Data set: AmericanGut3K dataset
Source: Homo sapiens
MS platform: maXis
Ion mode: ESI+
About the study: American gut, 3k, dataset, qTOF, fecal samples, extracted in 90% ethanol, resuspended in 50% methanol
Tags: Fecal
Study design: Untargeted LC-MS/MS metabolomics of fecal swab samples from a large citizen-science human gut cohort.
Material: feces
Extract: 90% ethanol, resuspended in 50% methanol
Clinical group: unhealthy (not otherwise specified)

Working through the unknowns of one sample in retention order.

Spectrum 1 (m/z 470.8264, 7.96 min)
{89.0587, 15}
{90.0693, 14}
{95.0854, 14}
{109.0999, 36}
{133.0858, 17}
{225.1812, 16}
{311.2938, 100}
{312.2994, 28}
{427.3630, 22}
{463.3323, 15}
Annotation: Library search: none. No confident formula. Small ions: 95.0854 C7H11+, 89.0587 C4H9O2+.

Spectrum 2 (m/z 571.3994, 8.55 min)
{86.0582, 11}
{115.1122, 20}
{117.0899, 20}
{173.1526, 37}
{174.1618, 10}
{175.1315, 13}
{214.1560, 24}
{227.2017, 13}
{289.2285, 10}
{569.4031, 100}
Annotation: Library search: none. No confident formula. Small ions: 115.1122 C7H15O+.

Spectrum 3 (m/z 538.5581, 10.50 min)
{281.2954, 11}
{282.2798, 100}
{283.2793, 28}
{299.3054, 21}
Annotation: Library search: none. Formula candidates: C35H72NO2+, score 0.21.
